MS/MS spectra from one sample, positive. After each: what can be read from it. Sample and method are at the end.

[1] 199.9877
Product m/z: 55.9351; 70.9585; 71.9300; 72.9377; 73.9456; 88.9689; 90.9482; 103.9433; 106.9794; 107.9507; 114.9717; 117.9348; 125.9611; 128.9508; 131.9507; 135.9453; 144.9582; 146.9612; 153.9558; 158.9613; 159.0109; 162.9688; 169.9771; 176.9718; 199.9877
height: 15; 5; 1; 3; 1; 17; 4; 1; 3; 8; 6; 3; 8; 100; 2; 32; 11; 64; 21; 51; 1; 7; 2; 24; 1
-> Likely inorganic or metal-containing ion. tR 86 s.

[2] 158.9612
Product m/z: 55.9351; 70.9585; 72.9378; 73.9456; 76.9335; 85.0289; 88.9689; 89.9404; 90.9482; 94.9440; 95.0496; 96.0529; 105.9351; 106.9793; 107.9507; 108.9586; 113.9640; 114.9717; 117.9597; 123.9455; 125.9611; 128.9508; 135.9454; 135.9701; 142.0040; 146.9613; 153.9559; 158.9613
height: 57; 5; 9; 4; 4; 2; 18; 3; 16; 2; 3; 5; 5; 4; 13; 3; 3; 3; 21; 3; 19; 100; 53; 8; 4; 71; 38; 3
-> Likely inorganic or metal-containing ion. tR 89 s.

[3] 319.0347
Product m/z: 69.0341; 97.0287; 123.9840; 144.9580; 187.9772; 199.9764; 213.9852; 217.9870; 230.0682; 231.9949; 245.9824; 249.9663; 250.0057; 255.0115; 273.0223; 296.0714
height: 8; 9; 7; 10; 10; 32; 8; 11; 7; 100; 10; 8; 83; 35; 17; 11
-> Small ions: 97.0287 C5H5O2+, 69.0341 C4H5O+. No formula scored well. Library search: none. tR 81 s.

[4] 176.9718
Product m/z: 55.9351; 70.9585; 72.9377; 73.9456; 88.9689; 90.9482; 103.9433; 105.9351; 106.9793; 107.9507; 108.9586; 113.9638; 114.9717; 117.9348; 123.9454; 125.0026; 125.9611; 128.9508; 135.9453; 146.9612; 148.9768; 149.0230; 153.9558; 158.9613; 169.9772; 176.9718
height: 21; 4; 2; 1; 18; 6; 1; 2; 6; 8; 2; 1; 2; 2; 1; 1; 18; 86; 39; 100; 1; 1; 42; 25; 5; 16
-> Likely inorganic or metal-containing ion. tR 86 s.

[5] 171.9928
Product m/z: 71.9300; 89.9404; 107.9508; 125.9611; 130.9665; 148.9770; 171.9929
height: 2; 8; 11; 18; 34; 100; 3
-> Likely inorganic or metal-containing ion. tR 83 s.

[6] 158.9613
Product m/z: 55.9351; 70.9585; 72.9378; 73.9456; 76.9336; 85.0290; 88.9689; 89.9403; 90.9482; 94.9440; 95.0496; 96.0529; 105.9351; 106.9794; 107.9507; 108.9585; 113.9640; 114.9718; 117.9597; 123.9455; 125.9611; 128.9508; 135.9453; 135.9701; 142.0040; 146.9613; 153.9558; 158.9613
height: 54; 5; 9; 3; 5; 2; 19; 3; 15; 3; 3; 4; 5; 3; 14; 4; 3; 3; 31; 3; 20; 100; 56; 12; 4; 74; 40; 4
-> Likely inorganic or metal-containing ion. tR 83 s.

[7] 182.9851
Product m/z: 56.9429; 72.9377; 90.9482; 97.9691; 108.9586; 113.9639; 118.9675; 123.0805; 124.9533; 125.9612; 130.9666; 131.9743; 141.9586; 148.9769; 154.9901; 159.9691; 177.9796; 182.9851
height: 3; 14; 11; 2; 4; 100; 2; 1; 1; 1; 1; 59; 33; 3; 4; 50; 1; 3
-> Likely inorganic or metal-containing ion. tR 85 s.

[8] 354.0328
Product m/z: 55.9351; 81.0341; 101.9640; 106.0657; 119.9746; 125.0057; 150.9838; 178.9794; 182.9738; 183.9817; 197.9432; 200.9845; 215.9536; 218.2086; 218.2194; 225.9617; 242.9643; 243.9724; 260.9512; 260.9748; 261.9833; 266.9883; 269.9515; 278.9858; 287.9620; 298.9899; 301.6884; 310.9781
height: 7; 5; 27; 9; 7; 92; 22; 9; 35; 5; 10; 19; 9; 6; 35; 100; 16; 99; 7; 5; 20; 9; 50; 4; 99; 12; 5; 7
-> Likely inorganic or metal-containing ion. tR 82 s.

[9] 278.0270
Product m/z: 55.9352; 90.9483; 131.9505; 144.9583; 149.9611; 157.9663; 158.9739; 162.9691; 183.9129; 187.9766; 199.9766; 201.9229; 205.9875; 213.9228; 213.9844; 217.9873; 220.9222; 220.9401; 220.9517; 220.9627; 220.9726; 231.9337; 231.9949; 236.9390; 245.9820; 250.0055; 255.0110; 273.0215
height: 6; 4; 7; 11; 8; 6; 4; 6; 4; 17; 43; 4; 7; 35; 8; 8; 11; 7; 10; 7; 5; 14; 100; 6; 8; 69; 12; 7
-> Likely inorganic or metal-containing ion. tR 88 s.

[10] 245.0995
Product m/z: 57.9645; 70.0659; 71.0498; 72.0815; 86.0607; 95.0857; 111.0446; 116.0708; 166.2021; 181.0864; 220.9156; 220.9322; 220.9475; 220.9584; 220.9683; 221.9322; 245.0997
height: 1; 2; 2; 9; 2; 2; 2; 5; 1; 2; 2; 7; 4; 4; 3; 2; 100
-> Small ions: 116.0708 C5H10NO2+, 95.0857 C7H11+, 86.0607 C4H8NO+, 71.0498 C4H7O+. No formula scored well. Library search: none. tR 82 s.

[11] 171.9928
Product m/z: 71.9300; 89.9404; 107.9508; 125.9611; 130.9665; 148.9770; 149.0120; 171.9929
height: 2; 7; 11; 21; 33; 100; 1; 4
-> Likely inorganic or metal-containing ion. tR 90 s.

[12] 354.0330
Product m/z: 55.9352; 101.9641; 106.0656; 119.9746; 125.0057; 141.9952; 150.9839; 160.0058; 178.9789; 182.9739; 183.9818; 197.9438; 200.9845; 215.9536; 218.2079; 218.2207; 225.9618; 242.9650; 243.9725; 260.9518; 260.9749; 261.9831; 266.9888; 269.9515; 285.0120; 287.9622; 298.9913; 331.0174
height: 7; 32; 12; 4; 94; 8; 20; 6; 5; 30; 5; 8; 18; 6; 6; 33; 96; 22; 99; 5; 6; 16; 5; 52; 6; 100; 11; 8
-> Likely inorganic or metal-containing ion. tR 88 s.

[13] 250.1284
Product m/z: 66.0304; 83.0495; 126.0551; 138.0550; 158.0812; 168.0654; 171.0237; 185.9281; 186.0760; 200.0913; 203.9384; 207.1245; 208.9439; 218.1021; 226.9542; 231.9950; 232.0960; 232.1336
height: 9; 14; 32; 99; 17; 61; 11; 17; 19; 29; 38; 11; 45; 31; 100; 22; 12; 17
label: -; C5H7O+; C6H8NO2+; C7H8NO2+; C7H12NO3+ loss of C3H8O3; C8H10NO3+ loss of C2H10O3; -; -; C8H12NO4+ loss of C2H8O2; C9H14NO4+ loss of CH6O2; -; -; -; C9H16NO5+ loss of CH4O; -; -; -; -
-> Ion C10H20NO6+, likely [M+H]+ of C10H19NO6; structure open. tR 84 s.
Structure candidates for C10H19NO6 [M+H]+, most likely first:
  COC1OC(CO)C(O)C(OC)C1NC(C)=O, p=0.23
  COC1OC(CO)C(OC)C(O)C1NC(C)=O, p=0.09
  COCC1OC(OC)C(NC(C)=O)C(O)C1O, p=0.09
  none of these, p=0.59

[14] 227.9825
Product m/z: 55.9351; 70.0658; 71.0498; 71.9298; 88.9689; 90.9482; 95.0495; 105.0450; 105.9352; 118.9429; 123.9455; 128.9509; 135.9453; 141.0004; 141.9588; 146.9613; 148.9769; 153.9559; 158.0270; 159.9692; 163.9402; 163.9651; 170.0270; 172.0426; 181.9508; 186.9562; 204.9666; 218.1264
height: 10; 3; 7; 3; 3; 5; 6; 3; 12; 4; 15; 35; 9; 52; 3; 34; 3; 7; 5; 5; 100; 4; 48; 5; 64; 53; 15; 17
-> Likely inorganic or metal-containing ion. tR 87 s.

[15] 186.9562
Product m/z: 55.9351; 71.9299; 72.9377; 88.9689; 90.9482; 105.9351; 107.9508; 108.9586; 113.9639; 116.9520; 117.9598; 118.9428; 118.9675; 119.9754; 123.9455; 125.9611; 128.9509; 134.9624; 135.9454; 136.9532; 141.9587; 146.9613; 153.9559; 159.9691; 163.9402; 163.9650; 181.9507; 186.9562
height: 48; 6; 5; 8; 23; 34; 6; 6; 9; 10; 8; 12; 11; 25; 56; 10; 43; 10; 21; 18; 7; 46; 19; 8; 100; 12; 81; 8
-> Likely inorganic or metal-containing ion. tR 82 s.

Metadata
Source given for the study: Synechococcus and Environmental
MS platform: Q-Exactive HF
Preparation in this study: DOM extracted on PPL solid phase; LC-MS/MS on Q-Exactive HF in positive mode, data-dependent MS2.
Method: Q-Exactive HF, positive mode, MS2
Study: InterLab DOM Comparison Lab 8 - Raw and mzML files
